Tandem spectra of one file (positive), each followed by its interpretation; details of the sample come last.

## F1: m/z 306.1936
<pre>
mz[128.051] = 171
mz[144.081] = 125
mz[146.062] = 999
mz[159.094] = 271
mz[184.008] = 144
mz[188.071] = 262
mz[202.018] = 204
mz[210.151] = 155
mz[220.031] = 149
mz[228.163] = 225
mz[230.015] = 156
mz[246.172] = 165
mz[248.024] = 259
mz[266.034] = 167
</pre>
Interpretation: The ion is C14H28NO6+. This scan alone may not settle the call. Much of the strong signal is not assigned to this ion. Elutes at 2.9 min.

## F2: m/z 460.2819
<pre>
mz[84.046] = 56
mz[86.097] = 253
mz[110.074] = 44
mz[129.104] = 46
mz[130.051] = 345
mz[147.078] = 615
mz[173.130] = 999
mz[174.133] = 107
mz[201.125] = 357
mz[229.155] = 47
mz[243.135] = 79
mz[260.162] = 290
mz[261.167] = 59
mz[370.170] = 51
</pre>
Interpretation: Likely formula C20H37N5O7 ([M+H]+, ion C20H38N5O7+). This scan alone may not settle the call. Elutes at 3.0 min.
Peak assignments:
84.046: C4H6NO+
86.097: C5H12N+
129.104: C6H13N2O+
130.051: C5H8NO3+
147.078: C5H11N2O3+
173.130: C8H17N2O2+
201.125: C9H17N2O3+
229.155: C11H21N2O3+
243.135: C11H19N2O4+
260.162: C11H22N3O4+

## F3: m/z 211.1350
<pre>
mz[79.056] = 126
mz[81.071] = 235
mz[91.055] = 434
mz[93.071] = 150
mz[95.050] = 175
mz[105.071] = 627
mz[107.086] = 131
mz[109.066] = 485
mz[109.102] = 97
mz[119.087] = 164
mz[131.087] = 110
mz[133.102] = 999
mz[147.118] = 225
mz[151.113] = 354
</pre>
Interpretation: Likely formula C12H18O3 ([M+H]+, ion C12H19O3+). This scan alone may not settle the call. Elutes at 3.0 min.
Possible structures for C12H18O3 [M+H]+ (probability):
0.15 Jasmonic acid, CCC=CCC1C(=O)CCC1CC(=O)O
0.85 not listed
Peak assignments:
79.056: C6H7+
81.071: C6H9+
91.055: C7H7+
93.071: C7H9+
95.050: C6H7O+
105.071: C8H9+
107.086: C8H11+
109.066: C7H9O+
109.102: C8H13+
119.087: C9H11+ (C3H8O3 lost)
131.087: C10H11+ (C2H8O3 lost)
133.102: C10H13+ (C2H6O3 lost)
147.118: C11H15+ (CH2O2 + H2O lost)
151.113: C10H15O+ (C2H4O2 lost)

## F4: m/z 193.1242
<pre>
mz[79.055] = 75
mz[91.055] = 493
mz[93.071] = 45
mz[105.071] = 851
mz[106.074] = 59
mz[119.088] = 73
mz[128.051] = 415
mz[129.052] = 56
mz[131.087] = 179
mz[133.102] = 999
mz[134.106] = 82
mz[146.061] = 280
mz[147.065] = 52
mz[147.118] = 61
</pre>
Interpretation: Ion formula probably C12H17O2+. This scan alone may not settle the call. Elutes at 3.0 min.
Peak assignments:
79.055: C6H7+
91.055: C7H7+
93.071: C7H9+
105.071: C8H9+ (C4H8O2 lost)
119.088: C9H11+ (C3H6O2 lost)
131.087: C10H11+ (C2H6O2 lost)
133.102: C10H13+ (C2H4O2 lost)
147.118: C11H15+ (CH2O2 lost)

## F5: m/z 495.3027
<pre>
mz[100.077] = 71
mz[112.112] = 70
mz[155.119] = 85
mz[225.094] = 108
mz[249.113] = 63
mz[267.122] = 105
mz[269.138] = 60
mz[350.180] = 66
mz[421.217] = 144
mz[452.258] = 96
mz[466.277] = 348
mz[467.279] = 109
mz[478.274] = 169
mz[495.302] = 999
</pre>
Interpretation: Likely formula C28H38N4O4 ([M+H]+, ion C28H39N4O4+). This scan alone may not settle the call. Elutes at 3.1 min.
Possible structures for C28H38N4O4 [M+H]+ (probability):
0.10 O=C1CC2NCCCNCCCCN(CCCN1)C(=O)CCc1ccc(O)c(c1)Oc1ccc2cc1 (in silico)
0.90 not listed
Peak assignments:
100.077: C5H10NO+
112.112: C7H14N+
155.119: C8H15N2O+
225.094: C15H13O2+
421.217: C25H29N2O4+ (C3H10N2 lost)
452.258: C26H34N3O4+ (C2H5N lost)
478.274: C28H36N3O4+ (NH3 lost)
495.302: precursor

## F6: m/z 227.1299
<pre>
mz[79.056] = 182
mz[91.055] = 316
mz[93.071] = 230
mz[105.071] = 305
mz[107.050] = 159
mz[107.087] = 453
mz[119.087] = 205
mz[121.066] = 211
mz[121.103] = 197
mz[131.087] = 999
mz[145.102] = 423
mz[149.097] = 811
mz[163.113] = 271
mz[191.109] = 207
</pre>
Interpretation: [M+H]+ of C12H18O4; best candidate, uncertain: 12-hydroxyjasmonic acid, O=C(O)CC1CCC(=O)C1CC=CCCO. Elutes at 3.1 min.
Possible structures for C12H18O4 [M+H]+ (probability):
0.54 12-hydroxyjasmonic acid, O=C(O)CC1CCC(=O)C1CC=CCCO
0.07 4'-hydroxyjasmonic acid, CC(O)C=CCC1C(=O)CCC1CC(=O)O
0.03 8-hydroxyjasmonic acid, CCC=CC(O)C1C(=O)CCC1CC(=O)O
0.36 not listed
Peak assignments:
79.056: C6H7+
91.055: C7H7+
93.071: C7H9+
105.071: C8H9+
107.050: C7H7O+
107.087: C8H11+
119.087: C9H11+
121.066: C8H9O+
121.103: C9H13+
131.087: C10H11+ (C2H8O4 lost)
145.102: C11H13+ (CH6O4 lost)
149.097: C10H13O+ (C2H6O3 lost)
163.113: C11H15O+ (CH2O2 + H2O lost)
191.109: C12H15O2+ (2 H2O lost)

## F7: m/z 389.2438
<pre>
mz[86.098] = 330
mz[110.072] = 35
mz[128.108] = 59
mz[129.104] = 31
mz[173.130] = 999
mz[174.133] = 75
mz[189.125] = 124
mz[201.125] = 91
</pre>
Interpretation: Ion formula probably C17H33N4O6+. Elutes at 3.1 min.
Peak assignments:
86.098: C5H12N+
128.108: C7H14NO+
173.130: C8H17N2O2+
189.125: C8H17N2O3+

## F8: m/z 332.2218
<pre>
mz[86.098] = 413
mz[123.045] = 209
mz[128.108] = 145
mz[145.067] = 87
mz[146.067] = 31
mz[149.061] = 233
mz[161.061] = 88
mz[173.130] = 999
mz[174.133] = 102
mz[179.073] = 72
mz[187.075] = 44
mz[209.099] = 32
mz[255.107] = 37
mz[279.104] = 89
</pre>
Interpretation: Ion formula probably C15H30N3O5+. Elutes at 3.1 min.
Possible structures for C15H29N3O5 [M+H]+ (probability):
0.15 Ser-Leu-Leu, CC(C)CC(NC(=O)C(CC(C)C)NC(=O)C(N)CO)C(=O)O
0.04 Ser-Ile-Ile, CCC(C)C(NC(=O)C(NC(=O)C(N)CO)C(C)CC)C(=O)O
0.04 Thr-Val-Leu, CC(C)CC(NC(=O)C(NC(=O)C(N)C(C)O)C(C)C)C(=O)O
0.04 Ser-Ile-Leu, CCC(C)C(NC(=O)C(N)CO)C(=O)NC(CC(C)C)C(=O)O
0.03 Ser-Leu-Ile, CCC(C)C(NC(=O)C(CC(C)C)NC(=O)C(N)CO)C(=O)O
0.70 not listed
Peak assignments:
86.098: C5H12N+
123.045: C7H7O2+
128.108: C7H14NO+
145.067: C10H9O+
149.061: C9H9O2+
161.061: C10H9O2+
173.130: C8H17N2O2+

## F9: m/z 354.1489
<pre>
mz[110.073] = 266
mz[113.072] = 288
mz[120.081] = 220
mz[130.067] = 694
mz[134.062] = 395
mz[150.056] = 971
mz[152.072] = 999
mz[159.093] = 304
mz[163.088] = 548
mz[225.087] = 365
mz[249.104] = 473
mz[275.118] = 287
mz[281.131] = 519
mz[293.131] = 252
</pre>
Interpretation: Likely formula C19H19N3O4 ([M+H]+, ion C19H20N3O4+). Elutes at 3.2 min.
Possible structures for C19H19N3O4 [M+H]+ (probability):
0.46 Cc1ncc(CO)c(C2NC(C(=O)O)Cc3c2[nH]c2ccccc32)c1O
0.09 Cc1ncc(CO)c(C=NC(Cc2c[nH]c3ccccc23)C(=O)O)c1O
0.03 O=C(O)C1=CC(=CC=NC(Cc2c[nH]c3ccccc23)C(=O)O)CCN1
0.42 not listed
Peak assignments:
113.072: C5H9N2O+
120.081: C8H10N+
130.067: C9H8N+
134.062: C8H8NO+
150.056: C8H8NO2+
152.072: C8H10NO2+
159.093: C10H11N2+
163.088: C9H11N2O+
225.087: C10H13N2O4+
249.104: C16H13N2O+
275.118: C18H15N2O+ (CH5NO3 lost)
281.131: C17H17N2O2+ (C2H3NO2 lost)
293.131: C18H17N2O2+ (CH3NO2 lost)

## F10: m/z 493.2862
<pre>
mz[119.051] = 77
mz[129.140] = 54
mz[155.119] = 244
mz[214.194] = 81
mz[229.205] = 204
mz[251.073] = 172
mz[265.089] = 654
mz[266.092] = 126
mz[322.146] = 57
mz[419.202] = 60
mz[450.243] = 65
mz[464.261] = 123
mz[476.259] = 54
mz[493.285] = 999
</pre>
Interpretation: Likely formula C28H36N4O4 ([M+H]+, ion C28H37N4O4+). This scan alone may not settle the call. Elutes at 3.2 min.
Possible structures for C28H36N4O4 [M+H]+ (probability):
0.28 O=C1C2c3cc(ccc3OC2c2ccc(O)cc2)C2CC(O)=NCCCN1CCCCNCCCN2
0.10 O=C1CC2NCCCNCCCCN(CCCN1)C(=O)C=Cc1ccc(O)c(c1)Oc1ccc2cc1
0.09 O=C1CC2NCCCNCCCCN(CCCN1)C(=O)C1c3c(cccc32)OC1c1ccc(O)cc1
0.05 O=C1CC2NCCCCNCCCN(CCCN1)C(=O)C1c3cc2ccc3OC1c1ccc(O)cc1
0.48 not listed
Peak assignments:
119.051: C8H7O+
129.140: C7H17N2+
155.119: C8H15N2O+
229.205: C11H25N4O+
322.146: C20H20NO3+
419.202: C25H27N2O4+ (C3H10N2 lost)
450.243: C26H32N3O4+ (C2H5N lost)
476.259: C28H34N3O4+ (NH3 lost)
493.285: precursor

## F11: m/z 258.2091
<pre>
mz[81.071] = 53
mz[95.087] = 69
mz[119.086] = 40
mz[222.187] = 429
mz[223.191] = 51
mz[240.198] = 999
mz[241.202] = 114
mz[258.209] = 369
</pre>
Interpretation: Ion formula probably C14H28NO3+. This scan alone may not settle the call. Elutes at 3.2 min.
Peak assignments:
81.071: C6H9+
95.087: C7H11+
222.187: C14H24NO+ (2 H2O lost)
240.198: C14H26NO2+ (H2O lost)
258.209: precursor

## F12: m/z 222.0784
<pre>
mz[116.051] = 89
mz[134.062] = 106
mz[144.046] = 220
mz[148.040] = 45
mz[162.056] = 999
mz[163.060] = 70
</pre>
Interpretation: Likely formula C11H11NO4 ([M+H]+, ion C11H12NO4+). This scan alone may not settle the call. Elutes at 3.2 min.
Possible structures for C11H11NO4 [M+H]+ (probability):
0.17 3,5-dihydroxy-3-(2-oxopropyl)-1H-indol-2-one, CC(=O)CC1(O)C(=O)Nc2ccc(O)cc21
0.13 Methyl 5-hydroxyoxindole-3-acetate, COC(=O)CC1C(=O)Nc2ccc(O)cc21
0.03 (7-hydroxy-2-oxo-3,4-dihydro-1H-quinolin-3-yl) acetate, CC(=O)OC1Cc2ccc(O)cc2NC1=O
0.67 not listed
Peak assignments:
116.051: C8H6N+
134.062: C8H8NO+ (C3H4O3 lost)
144.046: C9H6NO+ (C2H6O3 lost)
148.040: C8H6NO2+ (C3H6O2 lost)
162.056: C9H8NO2+ (C2H4O2 lost)

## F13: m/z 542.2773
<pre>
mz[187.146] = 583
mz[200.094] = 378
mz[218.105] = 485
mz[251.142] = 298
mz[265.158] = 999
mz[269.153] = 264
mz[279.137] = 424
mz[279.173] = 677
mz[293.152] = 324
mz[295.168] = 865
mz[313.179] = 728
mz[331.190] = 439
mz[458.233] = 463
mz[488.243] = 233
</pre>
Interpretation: Likely formula C25H39N3O10 ([M+H]+, ion C25H40N3O10+). This scan alone may not settle the call. Elutes at 3.2 min.
Possible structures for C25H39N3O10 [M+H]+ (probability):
0.13 CC(C)CC(NC(=O)C(NCC(=O)C(O)C(O)C(O)CO)C(C)O)C(=O)NC(Cc1ccccc1)C(=O)O (in silico)
0.87 not listed
Peak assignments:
187.146: C9H19N2O2+
200.094: C9H14NO4+
269.153: C18H21O2+
458.233: C24H32N3O6+ (CH8O4 lost)
488.243: C25H34N3O7+ (3 H2O lost)

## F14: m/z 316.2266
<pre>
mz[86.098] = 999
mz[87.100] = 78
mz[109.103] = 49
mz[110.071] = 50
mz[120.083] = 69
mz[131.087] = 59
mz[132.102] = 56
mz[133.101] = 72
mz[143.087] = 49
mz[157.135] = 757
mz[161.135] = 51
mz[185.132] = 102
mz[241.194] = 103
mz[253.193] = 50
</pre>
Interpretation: Likely formula C15H29N3O4 ([M+H]+, ion C15H30N3O4+). This scan alone may not settle the call. Elutes at 3.3 min.
Peak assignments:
86.098: C5H12N+
109.103: C8H13+
110.071: C5H8N3+
131.087: C10H11+
132.102: C6H14NO2+
133.101: C10H13+
143.087: C11H11+
157.135: C8H17N2O+
185.132: C14H17+
241.194: C13H25N2O2+ (C2H5NO2 lost)
253.193: C14H25N2O2+ (CH5NO2 lost)

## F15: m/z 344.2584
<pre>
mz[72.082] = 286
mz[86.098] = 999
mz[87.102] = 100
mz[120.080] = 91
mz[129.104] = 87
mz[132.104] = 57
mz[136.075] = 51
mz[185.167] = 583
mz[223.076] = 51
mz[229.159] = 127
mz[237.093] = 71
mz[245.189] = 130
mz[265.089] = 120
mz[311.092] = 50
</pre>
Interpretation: Likely formula C17H33N3O4 ([M+H]+, ion C17H34N3O4+). Elutes at 3.3 min.
Peak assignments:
72.082: C4H10N+
86.098: C5H12N+
120.080: C8H10N+
129.104: C6H13N2O+
132.104: C6H14NO2+
136.075: C8H10NO+
185.167: C10H21N2O+
229.159: C16H21O+

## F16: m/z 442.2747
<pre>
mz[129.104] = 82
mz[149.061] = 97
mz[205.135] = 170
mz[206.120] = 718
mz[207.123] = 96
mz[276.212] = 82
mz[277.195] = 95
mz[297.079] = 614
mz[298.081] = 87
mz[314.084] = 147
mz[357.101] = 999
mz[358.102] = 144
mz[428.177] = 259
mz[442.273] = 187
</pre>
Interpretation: Ion formula probably C25H36N3O4+. This scan alone may not settle the call. Much of the strong signal is not assigned to this ion. Elutes at 3.3 min.

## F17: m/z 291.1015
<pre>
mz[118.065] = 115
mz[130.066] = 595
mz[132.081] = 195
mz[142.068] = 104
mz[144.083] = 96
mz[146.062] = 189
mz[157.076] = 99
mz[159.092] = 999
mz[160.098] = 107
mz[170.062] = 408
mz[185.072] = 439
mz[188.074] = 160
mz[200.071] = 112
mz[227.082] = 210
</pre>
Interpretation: [M+H]+ of C14H14N2O5; best candidate, uncertain: Malonyltryptophan, O=C(O)CC(=O)NC(Cc1c[nH]c2ccccc12)C(=O)O. This scan alone may not settle the call. Elutes at 3.3 min.
Possible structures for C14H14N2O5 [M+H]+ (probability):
0.52 Malonyltryptophan, O=C(O)CC(=O)NC(Cc1c[nH]c2ccccc12)C(=O)O
0.48 not listed
Peak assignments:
118.065: C8H8N+
130.066: C9H8N+
132.081: C9H10N+
146.062: C9H8NO+
157.076: C10H9N2+
159.092: C10H11N2+
170.062: C11H8NO+
185.072: C11H9N2O+
200.071: C12H10NO2+ (C2H5NO3 lost)
227.082: C13H11N2O2+ (CH2O2 + H2O lost)

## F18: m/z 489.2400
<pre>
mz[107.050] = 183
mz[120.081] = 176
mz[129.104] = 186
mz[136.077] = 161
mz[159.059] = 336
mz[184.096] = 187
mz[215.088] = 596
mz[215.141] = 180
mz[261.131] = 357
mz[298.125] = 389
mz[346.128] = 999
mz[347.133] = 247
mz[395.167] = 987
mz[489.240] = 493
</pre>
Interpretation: Ion formula probably C21H37N4O7S+. This spectrum alone may not be enough to confirm it. Elutes at 3.3 min.
Peak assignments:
107.050: C7H7O+
120.081: C8H10N+
129.104: C6H13N2O+
136.077: C8H10NO+
159.059: C6H11N2OS+
395.167: C19H27N2O5S+ (C2H10N2O2 lost)
489.240: precursor

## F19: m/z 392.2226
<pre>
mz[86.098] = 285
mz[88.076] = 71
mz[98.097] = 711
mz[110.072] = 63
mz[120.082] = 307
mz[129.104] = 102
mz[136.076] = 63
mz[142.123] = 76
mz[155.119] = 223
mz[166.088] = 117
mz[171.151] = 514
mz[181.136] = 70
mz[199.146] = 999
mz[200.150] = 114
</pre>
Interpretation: Ion formula probably C20H30N3O5+. Elutes at 3.3 min.
Peak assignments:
86.098: C5H12N+
88.076: C4H10NO+
98.097: C6H12N+
110.072: C5H8N3+
120.082: C8H10N+
129.104: C6H13N2O+
136.076: C8H10NO+
142.123: C8H16NO+
155.119: C8H15N2O+
166.088: C9H12NO2+
171.151: C9H19N2O+
181.136: C10H17N2O+

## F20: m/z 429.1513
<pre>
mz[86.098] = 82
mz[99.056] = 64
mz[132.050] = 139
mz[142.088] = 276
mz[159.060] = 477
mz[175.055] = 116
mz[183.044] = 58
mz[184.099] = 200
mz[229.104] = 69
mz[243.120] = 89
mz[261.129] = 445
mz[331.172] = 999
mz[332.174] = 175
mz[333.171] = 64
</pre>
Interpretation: Likely formula C15H29N2O8PS ([M+H]+, ion C15H30N2O8PS+). Class: Carboxylic acids and derivatives. This scan alone may not settle the call. Elutes at 3.4 min.
Possible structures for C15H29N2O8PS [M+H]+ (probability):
0.38 butanoyl-4'-phosphopantetheine, CCCC(=O)SCCNC(=O)CCNC(=O)C(O)C(C)(C)COP(=O)(O)O
0.62 not listed
Peak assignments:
86.098: C5H12N+
99.056: C4H7N2O+
132.050: C5H10NOS+
142.088: C7H12NO2+
159.060: C6H11N2OS+
184.099: C9H14NO3+
261.129: C11H21N2O3S+
331.172: C15H27N2O4S+ (H3PO4 lost)

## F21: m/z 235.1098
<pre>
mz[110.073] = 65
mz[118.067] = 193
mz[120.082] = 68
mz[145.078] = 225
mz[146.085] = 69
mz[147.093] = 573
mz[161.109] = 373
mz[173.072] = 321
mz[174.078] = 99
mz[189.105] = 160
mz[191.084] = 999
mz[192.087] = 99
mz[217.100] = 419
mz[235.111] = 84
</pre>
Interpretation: [M+H]+ of C12H14N2O3; best candidate, uncertain: 4-(2-hydroxyethyl)-6,7-dimethyl-1H-quinoxaline-2,3-dione, Cc1cc2[nH]c(=O)c(=O)n(CCO)c2cc1C. Elutes at 3.4 min.
Possible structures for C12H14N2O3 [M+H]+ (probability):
0.58 4-(2-hydroxyethyl)-6,7-dimethyl-1H-quinoxaline-2,3-dione, Cc1cc2[nH]c(=O)c(=O)n(CCO)c2cc1C
0.42 not listed
Peak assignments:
118.067: C8H8N+
120.082: C8H10N+
145.078: C9H9N2+ (C3H6O3 lost)
147.093: C9H11N2+ (C3H4O3 lost)
161.109: C10H13N2+ (C2H2O3 lost)
173.072: C10H9N2O+ (C2H6O2 lost)
189.105: C11H13N2O+ (CH2O2 lost)
191.084: C10H11N2O2+ (C2H4O lost)
217.100: C12H13N2O2+ (H2O lost)

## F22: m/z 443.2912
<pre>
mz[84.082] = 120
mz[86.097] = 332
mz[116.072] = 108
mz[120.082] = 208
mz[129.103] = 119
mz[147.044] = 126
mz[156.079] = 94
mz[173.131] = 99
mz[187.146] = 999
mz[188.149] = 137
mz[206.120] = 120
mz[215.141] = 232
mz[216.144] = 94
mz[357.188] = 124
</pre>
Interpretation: Ion formula probably C21H39N4O6+. Elutes at 3.4 min.
Peak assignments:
84.082: C5H10N+
86.097: C5H12N+
116.072: C5H10NO2+
120.082: C8H10N+
129.103: C6H13N2O+
147.044: C9H7O2+
173.131: C8H17N2O2+
187.146: C9H19N2O2+
206.120: C12H16NO2+

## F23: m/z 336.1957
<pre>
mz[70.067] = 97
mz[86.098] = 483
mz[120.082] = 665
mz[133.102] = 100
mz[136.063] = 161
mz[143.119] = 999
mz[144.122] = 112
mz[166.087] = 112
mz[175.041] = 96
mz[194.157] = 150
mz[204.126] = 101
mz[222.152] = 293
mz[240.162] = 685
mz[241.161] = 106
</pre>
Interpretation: Likely formula C17H25N3O4 ([M+H]+, ion C17H26N3O4+). Elutes at 3.4 min.
Possible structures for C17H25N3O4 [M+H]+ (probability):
0.08 Gly-Leu-Phe, CC(C)CC(NC(=O)CN)C(=O)NC(Cc1ccccc1)C(=O)O
0.07 Leu-Gly-Phe, CC(C)CC(N)C(=O)NCC(=O)NC(Cc1ccccc1)C(=O)O
0.85 not listed
Peak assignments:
86.098: C5H12N+
120.082: C8H10N+
133.102: C10H13+
143.119: C7H15N2O+
166.087: C9H12NO2+
175.041: C10H7O3+
222.152: C13H20NO2+

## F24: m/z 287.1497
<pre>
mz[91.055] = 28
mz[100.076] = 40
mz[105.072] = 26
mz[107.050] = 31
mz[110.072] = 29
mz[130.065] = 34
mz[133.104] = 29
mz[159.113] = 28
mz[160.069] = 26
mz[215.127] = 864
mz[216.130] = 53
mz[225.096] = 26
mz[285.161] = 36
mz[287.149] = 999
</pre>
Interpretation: Ion formula probably C12H24NaO6+. This scan alone may not settle the call. Elutes at 3.5 min.

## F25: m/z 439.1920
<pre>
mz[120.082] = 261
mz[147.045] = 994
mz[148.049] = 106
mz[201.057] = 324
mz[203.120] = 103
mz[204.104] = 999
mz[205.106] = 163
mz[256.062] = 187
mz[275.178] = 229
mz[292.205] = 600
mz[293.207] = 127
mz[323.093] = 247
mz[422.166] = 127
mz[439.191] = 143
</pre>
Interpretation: Ion formula probably C24H27N2O6+. This scan alone may not settle the call. Elutes at 3.5 min.
Peak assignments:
120.082: C8H10N+
147.045: C9H7O2+
201.057: C12H9O3+
203.120: C12H15N2O+
204.104: C12H14NO2+
256.062: C14H10NO4+
292.205: C21H26N+
323.093: C19H15O5+
439.191: precursor

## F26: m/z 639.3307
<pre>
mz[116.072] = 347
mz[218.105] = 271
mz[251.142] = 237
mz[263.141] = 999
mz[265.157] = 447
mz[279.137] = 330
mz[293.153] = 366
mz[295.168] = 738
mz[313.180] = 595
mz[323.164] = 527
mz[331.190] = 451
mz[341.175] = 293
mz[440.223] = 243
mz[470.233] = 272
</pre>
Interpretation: Likely formula C30H46N4O11 ([M+H]+, ion C30H47N4O11+). This scan alone may not settle the call. Elutes at 3.5 min.
Possible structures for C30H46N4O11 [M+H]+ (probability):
0.07 CC(C)CC(NC(=O)C(NCC(=O)C(O)C(O)C(O)CO)C(C)O)C(=O)NC(Cc1ccccc1)C(=O)N1CCCC1C(=O)O (in silico)
0.06 CCC(C)C(NC(=O)C(NCC(=O)C(O)C(O)C(O)CO)C(C)O)C(=O)NC(Cc1ccccc1)C(=O)N1CCCC1C(=O)O (in silico)
0.87 not listed
Peak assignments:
116.072: C5H10NO2+
218.105: C9H16NO5+
440.223: C17H34N3O10+
470.233: C18H36N3O11+

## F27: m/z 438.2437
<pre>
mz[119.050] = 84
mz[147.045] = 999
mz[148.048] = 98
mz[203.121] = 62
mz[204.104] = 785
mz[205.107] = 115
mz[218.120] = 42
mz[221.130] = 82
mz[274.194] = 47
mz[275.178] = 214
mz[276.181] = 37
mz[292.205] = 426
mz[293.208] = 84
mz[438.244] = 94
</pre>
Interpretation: [M+H]+ of C25H31N3O4; best candidate, uncertain: Dicoumaroyl Spermidine, O=C(C=Cc1ccc(O)cc1)NCCCCNCCCNC(=O)C=Cc1ccc(O)cc1. Elutes at 3.5 min.
Possible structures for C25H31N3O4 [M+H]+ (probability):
0.52 Dicoumaroyl Spermidine, O=C(C=Cc1ccc(O)cc1)NCCCCNCCCNC(=O)C=Cc1ccc(O)cc1
0.09 O=C1CC(c2ccc(O)cc2)NCCCN(C(=O)C=Cc2ccc(O)cc2)CCCCN1
0.03 O=C1CC(c2ccc(O)cc2)NCCCCN(C(=O)C=Cc2ccc(O)cc2)CCCN1 (in silico)
0.36 not listed
Peak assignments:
119.050: C8H7O+
147.045: C9H7O2+
204.104: C12H14NO2+
218.120: C13H16NO2+
274.194: C16H24N3O+
438.244: precursor

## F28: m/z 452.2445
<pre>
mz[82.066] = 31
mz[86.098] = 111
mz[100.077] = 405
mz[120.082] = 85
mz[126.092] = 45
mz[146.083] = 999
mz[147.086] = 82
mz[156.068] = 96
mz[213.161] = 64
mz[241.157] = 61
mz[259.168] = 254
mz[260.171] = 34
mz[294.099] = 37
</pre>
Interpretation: Likely formula C22H33N3O7 ([M+H]+, ion C22H34N3O7+). Elutes at 3.5 min.
Peak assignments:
86.098: C5H12N+
100.077: C5H10NO+
120.082: C8H10N+
126.092: C7H12NO+
146.083: C6H12NO3+
213.161: C11H21N2O2+

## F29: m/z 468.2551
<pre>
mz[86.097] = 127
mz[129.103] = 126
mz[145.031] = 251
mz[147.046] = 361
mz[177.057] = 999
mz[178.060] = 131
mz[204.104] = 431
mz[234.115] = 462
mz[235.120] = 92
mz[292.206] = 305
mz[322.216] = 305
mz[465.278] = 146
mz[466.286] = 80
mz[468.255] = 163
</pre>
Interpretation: Likely formula C26H33N3O5 ([M+H]+, ion C26H34N3O5+). This scan alone may not settle the call. Elutes at 3.6 min.
Possible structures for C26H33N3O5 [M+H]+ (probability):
0.07 COc1cc(C=CC(=O)NCCCNCCCCNC(=O)C=Cc2ccc(O)cc2)ccc1O
0.05 COc1cc(C=CC(=O)NCCCCNCCCNC(=O)C=Cc2ccc(O)cc2)ccc1O
0.05 COc1cc(C=CC(=O)NCCCN(CCCCN)C(=O)C=Cc2ccc(O)cc2)ccc1O
0.04 COc1cc(C=CC(=O)N(CCCN)CCCCNC(=O)C=Cc2ccc(O)cc2)ccc1O
0.04 COc1cc(C=CC(=O)N(CCCCN)CCCNC(=O)C=Cc2ccc(O)cc2)ccc1O
0.75 not listed
Peak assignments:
86.097: C5H12N+
129.103: C6H13N2O+
147.046: C9H7O2+
177.057: C10H9O3+
204.104: C12H14NO2+
468.255: precursor

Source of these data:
Organism: Mus musculus
Mass spectrometer: maXis
Preparation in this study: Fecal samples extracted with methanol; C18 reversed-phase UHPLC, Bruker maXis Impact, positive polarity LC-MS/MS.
Sample metadata: extract: methanol; method: C18 RP-UHPLC, positive mode, maXis Impact; material: feces
Title: SEED Mouse Fecal
Accession: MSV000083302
